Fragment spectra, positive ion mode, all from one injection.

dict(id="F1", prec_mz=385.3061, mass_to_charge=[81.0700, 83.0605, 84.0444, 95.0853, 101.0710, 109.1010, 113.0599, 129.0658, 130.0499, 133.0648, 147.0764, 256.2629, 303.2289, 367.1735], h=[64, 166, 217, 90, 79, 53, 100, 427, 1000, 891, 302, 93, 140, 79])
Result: [M+H]+ of C21H40N2O4; probably Gln-C16:0, CCCCCCCCCCCCCCCC(=O)NC(CCC(N)=O)C(=O)O or a near isomer. Class: Carboxylic acids and derivatives. RT 324 s.
Assigned peaks: 303.2289 C15H31N2O4+ (C6H10 lost); 256.2629 C16H34NO+ (C5H7NO3 lost); 147.0764 C5H11N2O3+; 133.0648 C9H9O+; 130.0499 C5H8NO3+; 129.0658 C5H9N2O2+; 113.0599 C6H9O2+; 109.1010 C8H13+; 101.0710 C4H9N2O+; 95.0853 C7H11+; 84.0444 C4H6NO+; 83.0605 C4H7N2+; 81.0700 C6H9+
Possible structures for C21H40N2O4 [M+H]+ (probability): Gln-C16:0, CCCCCCCCCCCCCCCC(=O)NC(CCC(N)=O)C(=O)O, p=0.85; none of these, p=0.15

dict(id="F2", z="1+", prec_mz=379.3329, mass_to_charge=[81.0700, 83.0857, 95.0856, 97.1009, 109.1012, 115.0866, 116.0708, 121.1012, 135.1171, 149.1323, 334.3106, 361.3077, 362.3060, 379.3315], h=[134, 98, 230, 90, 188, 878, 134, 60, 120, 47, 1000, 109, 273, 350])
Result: Neutral losses: NH3 to 362.3060. Tentative formulas, best first: C23H43N2O2+, score 0.69. The first would be C23H42N2O2 as [M+H]+. Assuming C23H43N2O2+: fragments: 362.3060 C23H40NO2+, 334.3106 C22H40NO+, 149.1323 C11H17+, 135.1171 C10H15+, 121.1012 C9H13+, 116.0708 C5H10NO2+, 115.0866 C5H11N2O+, 109.1012 C8H13+, 97.1009 C7H13+, 95.0856 C7H11+, 83.0857 C6H11+, 81.0700 C6H9+. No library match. RT 372 s.

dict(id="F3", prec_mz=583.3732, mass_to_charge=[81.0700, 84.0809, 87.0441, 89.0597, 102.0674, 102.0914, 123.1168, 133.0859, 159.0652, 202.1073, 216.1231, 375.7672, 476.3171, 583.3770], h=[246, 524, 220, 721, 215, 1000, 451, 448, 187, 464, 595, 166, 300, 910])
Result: Small ions: 133.0859 C6H13O3+, 123.1168 C9H15+, 102.0914 C5H12NO+, 89.0597 C4H9O2+, 87.0441 C4H7O2+, 84.0809 C5H10N+, 81.0700 C6H9+. Commonly read as 133.0859 (polyethylene glycol unit), 89.0597 (polyethylene glycol unit), 84.0809 (lysine or pipecolate immonium), though other structures fit. No confident formula. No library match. RT 215 s.

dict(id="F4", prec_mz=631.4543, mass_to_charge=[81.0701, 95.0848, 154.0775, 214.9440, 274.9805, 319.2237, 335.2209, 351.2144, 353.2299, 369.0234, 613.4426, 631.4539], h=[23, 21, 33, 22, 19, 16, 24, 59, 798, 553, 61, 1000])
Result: C36H64NaO7+; most likely C36H64O7 as [M+Na]+. No structure assigned. RT 392 s.
Assigned peaks: 631.4539 precursor; 613.4426 C36H62NaO6+ (H2O lost); 353.2299 C18H34NaO5+; 351.2144 C18H32NaO5+

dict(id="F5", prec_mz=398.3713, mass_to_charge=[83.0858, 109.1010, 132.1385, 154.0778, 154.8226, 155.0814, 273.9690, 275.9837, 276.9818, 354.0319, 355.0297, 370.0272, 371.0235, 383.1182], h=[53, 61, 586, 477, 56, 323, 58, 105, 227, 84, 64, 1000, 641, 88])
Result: Small ions: 155.0814 C7H11N2O2+, 132.1385 C7H18NO+, 109.1010 C8H13+, 83.0858 C6H11+. No confident formula. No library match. RT 449 s.

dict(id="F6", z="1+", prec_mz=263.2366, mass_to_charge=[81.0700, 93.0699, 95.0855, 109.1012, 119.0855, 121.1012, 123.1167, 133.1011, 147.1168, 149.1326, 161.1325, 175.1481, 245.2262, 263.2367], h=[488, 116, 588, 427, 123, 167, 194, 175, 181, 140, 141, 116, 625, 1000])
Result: The ion is C18H31O+. Class: Fatty Acyls. RT 385 s.
Assigned peaks: 263.2367 precursor; 245.2262 C18H29+ (H2O lost); 175.1481 C13H19+ (C5H12O lost); 161.1325 C12H17+ (C6H14O lost); 149.1326 C11H17+ (C7H14O lost); 147.1168 C11H15+ (C7H16O lost); 133.1011 C10H13+ (C8H18O lost); 123.1167 C9H15+ (C9H16O lost); 121.1012 C9H13+ (C9H18O lost); 119.0855 C9H11+ (C9H20O lost); 109.1012 C8H13+ (C10H18O lost); 95.0855 C7H11+ (C11H20O lost); 93.0699 C7H9+ (C11H22O lost); 81.0700 C6H9+ (C12H22O lost)

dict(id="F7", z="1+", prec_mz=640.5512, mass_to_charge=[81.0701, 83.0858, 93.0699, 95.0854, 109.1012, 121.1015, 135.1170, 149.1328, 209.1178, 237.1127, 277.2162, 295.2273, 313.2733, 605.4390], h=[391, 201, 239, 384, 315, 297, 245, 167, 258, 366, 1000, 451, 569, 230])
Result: Tentative composition C38H74NO6+. RT 453 s.
Assigned peaks: 313.2733 C19H37O3+; 295.2273 C18H31O3+; 277.2162 C18H29O2+; 237.1127 C13H17O4+; 209.1178 C12H17O3+; 149.1328 C11H17+; 135.1170 C10H15+; 121.1015 C9H13+; 109.1012 C8H13+; 95.0854 C7H11+; 93.0699 C7H9+; 83.0858 C6H11+; 81.0701 C6H9+

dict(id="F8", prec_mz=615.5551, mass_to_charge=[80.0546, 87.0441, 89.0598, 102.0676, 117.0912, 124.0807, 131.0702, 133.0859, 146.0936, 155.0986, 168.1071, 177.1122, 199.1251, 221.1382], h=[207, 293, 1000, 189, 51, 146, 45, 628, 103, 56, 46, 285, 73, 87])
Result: Small ions: 133.0859 C6H13O3+, 117.0912 C6H13O2+, 89.0598 C4H9O2+, 87.0441 C4H7O2+. Commonly read as 133.0859 (polyethylene glycol unit), 89.0598 (polyethylene glycol unit), though other structures fit. No confident formula. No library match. RT 218 s.

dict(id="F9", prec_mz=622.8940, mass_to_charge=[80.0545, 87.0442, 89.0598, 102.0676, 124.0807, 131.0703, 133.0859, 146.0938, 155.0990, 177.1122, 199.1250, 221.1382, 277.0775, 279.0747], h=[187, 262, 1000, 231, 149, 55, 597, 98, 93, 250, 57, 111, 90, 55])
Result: Small ions: 133.0859 C6H13O3+, 131.0703 C6H11O3+, 89.0598 C4H9O2+, 87.0442 C4H7O2+. Commonly read as 133.0859 (polyethylene glycol unit), 89.0598 (polyethylene glycol unit), though other structures fit. No confident formula. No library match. RT 218 s.

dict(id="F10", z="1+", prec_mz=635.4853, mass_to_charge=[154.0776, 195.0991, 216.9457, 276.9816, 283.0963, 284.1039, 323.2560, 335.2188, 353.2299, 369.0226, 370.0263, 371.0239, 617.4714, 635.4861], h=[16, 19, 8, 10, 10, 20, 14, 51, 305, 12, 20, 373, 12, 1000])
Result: The ion is C36H68NaO7+. RT 404 s.

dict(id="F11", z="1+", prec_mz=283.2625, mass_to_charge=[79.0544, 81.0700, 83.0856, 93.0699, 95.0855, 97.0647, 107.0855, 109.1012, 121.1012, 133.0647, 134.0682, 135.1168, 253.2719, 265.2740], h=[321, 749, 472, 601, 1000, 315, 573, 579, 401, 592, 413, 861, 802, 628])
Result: C18H35O2+; most likely C18H34O2 as [M+H]+. No structure assigned. RT 283 s.
Assigned peaks: 135.1168 C10H15+ (C8H20O2 lost); 121.1012 C9H13+ (C9H22O2 lost); 109.1012 C8H13+ (C10H22O2 lost); 107.0855 C8H11+ (C10H24O2 lost); 97.0647 C6H9O+ (C12H26O lost); 95.0855 C7H11+ (C11H24O2 lost); 93.0699 C7H9+ (C11H26O2 lost); 83.0856 C6H11+; 81.0700 C6H9+; 79.0544 C6H7+

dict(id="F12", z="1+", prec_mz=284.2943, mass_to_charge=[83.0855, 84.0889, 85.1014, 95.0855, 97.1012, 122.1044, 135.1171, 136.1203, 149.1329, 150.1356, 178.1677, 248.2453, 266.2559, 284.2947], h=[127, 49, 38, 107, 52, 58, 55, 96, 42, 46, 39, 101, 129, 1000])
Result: Tentative composition C18H38NO+. RT 398 s.

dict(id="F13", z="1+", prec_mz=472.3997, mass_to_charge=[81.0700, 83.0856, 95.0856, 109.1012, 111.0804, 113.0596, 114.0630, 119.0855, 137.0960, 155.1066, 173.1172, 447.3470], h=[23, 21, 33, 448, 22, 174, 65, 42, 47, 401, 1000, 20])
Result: Tentative formulas, best first: C27H54NO5+, score 0.87. Assuming C27H54NO5+: assigned ions: 173.1172 C9H17O3+, 155.1066 C9H15O2+, 137.0960 C9H13O+, 119.0855 C9H11+, 113.0596 C6H9O2+, 109.1012 C8H13+. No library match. RT 414 s.

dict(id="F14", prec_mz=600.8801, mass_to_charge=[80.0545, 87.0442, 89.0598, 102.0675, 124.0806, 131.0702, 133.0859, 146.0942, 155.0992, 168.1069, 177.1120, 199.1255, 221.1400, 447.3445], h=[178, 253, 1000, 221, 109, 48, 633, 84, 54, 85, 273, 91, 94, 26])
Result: Small ions: 133.0859 C6H13O3+, 89.0598 C4H9O2+, 87.0442 C4H7O2+. Commonly read as 133.0859 (polyethylene glycol unit), 89.0598 (polyethylene glycol unit), though other structures fit. No confident formula. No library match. RT 218 s.

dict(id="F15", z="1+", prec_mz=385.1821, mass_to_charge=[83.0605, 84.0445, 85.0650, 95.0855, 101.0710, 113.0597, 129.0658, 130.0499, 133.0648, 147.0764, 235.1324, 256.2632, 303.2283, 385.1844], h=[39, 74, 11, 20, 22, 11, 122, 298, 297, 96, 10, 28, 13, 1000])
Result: Small ions: 147.0764 C5H11N2O3+, 130.0499 C5H8NO3+, 129.0658 C5H9N2O2+, 101.0710 C4H9N2O+, 95.0855 C7H11+, 84.0445 C4H6NO+, 83.0605 C4H7N2+. Commonly read as 84.0445 (glutamate or glutamine fragment), though other structures fit. Tentative formulas, best first: C15H25N6O6+, score 0.15. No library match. RT 323 s.

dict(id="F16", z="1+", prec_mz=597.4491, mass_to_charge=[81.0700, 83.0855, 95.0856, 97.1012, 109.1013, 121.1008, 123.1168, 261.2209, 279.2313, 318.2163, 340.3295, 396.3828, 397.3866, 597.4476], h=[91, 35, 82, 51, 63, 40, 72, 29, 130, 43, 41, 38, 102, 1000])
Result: Tentative composition C36H62NaO5+. Another ion of the same compound would help confirm this. RT 433 s.
Assigned peaks: 597.4476 precursor; 279.2313 C18H31O2+; 261.2209 C18H29O+; 123.1168 C9H15+; 121.1008 C9H13+; 109.1013 C8H13+; 97.1012 C7H13+; 95.0856 C7H11+; 83.0855 C6H11+; 81.0700 C6H9+

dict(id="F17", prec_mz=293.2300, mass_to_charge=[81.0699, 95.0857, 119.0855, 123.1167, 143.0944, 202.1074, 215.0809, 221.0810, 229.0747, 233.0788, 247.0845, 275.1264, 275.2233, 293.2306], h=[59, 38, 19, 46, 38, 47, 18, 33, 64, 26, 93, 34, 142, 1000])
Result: Tentative composition C18H30NO2+. The selected precursor is its M+1 isotope peak. RT 188 s.

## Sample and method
Sample origin: Homo sapiens
MS platform: Q Exactive
Study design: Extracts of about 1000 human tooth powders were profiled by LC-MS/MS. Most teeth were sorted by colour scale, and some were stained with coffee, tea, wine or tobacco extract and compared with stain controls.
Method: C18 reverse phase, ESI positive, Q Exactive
Extract: methanol-water (1:1)
Material: tooth powder
Clinical group: no disease reported
Study: phase2 1000 teeth
Accession: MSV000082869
